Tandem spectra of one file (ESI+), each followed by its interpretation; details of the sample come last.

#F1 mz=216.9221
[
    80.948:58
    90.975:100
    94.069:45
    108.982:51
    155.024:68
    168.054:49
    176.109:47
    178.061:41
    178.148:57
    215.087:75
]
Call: Likely salt cluster ion: C2O2ClF3Na3+. This scan alone may not settle the call. Estimated probability 0.94. RT = 10.0 min

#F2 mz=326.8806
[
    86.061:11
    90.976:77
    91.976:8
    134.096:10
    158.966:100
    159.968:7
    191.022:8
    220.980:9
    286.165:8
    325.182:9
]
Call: Likely inorganic or metal-containing ion. This scan alone may not settle the call. Estimated probability 0.72. RT = 10.0 min

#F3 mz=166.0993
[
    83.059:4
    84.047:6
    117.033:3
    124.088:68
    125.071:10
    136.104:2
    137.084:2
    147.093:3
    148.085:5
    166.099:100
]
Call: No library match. Ranked ion formulas (unconfirmed): C6H17NO2P+ 0.10. Mass differences fit C2H2O to 124.088. Fragments with one fitting formula: 125.071 C6H9N2O+. RT = 10.0 min

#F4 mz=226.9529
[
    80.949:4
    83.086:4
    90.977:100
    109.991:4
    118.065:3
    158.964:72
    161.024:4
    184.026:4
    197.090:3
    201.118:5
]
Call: Likely salt cluster ion: C3HO4F3Na3+. Estimated probability 0.97. RT = 10.1 min

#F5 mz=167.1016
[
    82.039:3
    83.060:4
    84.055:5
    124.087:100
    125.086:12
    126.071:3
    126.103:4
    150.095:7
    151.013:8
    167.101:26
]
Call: Ion C8H12N3O+, likely [M+H]+ of C8H11N3O; structure open. The selected precursor is its M+1 isotope peak. Estimated probability 0.80. RT = 10.1 min

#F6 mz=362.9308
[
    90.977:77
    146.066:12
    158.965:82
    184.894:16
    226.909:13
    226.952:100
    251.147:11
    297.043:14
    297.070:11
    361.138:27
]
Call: Likely salt cluster ion: C2H9O10SNa6+. This scan alone may not settle the call. Estimated probability 0.90. RT = 10.1 min

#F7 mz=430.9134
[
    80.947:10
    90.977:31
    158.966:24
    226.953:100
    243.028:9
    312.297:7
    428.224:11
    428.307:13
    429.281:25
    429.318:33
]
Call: Likely inorganic or metal-containing ion. Estimated probability 0.80. RT = 10.1 min

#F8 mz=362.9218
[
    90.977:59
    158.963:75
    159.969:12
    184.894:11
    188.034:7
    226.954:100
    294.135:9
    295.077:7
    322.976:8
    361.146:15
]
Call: Likely inorganic or metal-containing ion. This scan alone may not settle the call. Estimated probability 0.53. RT = 10.2 min

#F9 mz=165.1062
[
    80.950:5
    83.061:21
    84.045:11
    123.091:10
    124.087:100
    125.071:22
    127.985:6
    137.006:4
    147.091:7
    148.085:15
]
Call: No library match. No formula scored well. RT = 10.2 min

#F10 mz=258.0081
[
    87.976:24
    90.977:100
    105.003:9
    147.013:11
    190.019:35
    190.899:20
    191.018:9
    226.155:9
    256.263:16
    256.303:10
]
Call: Likely inorganic or metal-containing ion. This scan alone may not settle the call. Estimated probability 0.77. RT = 10.2 min

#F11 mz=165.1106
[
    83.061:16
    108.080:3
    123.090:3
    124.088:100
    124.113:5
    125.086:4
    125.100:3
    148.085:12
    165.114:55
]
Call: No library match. No formula scored well. Mass differences fit NH3 to 148.085. Fragments with one fitting formula: 83.061 C4H7N2+. RT = 10.2 min

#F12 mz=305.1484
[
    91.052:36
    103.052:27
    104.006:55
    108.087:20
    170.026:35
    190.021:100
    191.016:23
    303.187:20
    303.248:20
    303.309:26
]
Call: Ion formula probably C14H22N2NaO4+. This scan alone may not settle the call. RT = 10.2 min

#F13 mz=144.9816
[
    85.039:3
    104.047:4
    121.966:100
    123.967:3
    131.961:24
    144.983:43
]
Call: Likely inorganic or metal-containing ion. Estimated probability 0.80. RT = 10.3 min

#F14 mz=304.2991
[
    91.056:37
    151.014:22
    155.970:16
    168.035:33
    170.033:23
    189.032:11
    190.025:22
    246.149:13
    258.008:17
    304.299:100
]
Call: Ion formula probably C21H38N+. Some main peaks are unassigned, so the spectrum may be mixed. RT = 10.3 min

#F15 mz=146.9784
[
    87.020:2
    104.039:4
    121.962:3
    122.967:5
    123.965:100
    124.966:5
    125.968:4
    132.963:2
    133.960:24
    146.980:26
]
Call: Likely inorganic or metal-containing ion. Estimated probability 0.80. RT = 10.3 min

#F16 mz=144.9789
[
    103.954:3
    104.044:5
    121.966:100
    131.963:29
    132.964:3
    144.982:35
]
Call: Likely inorganic or metal-containing ion. Estimated probability 0.80. RT = 10.4 min

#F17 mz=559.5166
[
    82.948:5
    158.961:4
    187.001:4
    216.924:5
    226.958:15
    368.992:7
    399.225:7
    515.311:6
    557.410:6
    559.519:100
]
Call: Ion formula probably C34H68N2NaO2+. This ion alone may not settle the call. RT = 10.4 min

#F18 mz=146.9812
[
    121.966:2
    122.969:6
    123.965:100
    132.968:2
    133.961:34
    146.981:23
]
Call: Likely inorganic or metal-containing ion. Estimated probability 0.80. RT = 10.4 min

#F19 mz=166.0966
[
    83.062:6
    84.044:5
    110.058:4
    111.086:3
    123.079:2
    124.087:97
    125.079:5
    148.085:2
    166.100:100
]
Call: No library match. Ranked ion formulas (unconfirmed): C8H12N3O+ 0.64. The first would be C8H11N3O as [M+H]+. If C8H12N3O+: main product ions: 124.087 C6H10N3+, 84.044 C4H6NO+. Mass differences fit C2H2O to 124.087. RT = 10.5 min

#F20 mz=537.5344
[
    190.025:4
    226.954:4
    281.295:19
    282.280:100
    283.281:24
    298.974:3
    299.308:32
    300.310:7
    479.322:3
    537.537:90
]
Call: Ion C34H69N2O2+, likely [M+H]+ of C34H68N2O2; structure open. This scan alone may not settle the call. Estimated probability 0.79. RT = 10.5 min.
Candidates for C34H68N2O2 [M+H]+, with the chance of each: N-[2-(hexadecanoylamino)ethyl]hexadecanamide, CCCCCCCCCCCCCCCC(=O)NCCNC(=O)CCCCCCCCCCCCCCC (24%); 2-hexyl-N-[2-(2-hexyldecanoylamino)ethyl]decanamide, CCCCCCCCC(CCCCCC)C(=O)NCCNC(=O)C(CCCCCC)CCCCCCCC (4%); something else (72%)
Annotated peaks: m/z 281.295 C18H37N2+; m/z 282.280 C18H36NO+; m/z 537.537 C34H69N2O2+ (precursor)

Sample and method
Source: Homo sapiens
Acquired on: maXis impact HD
Material: stool (fecal swab)
Extract: 90% ethanol-water
Method: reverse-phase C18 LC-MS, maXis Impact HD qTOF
Study: American Gut Phase 1 - Metabolomics
Tags: human, stool, fecal, metabolome
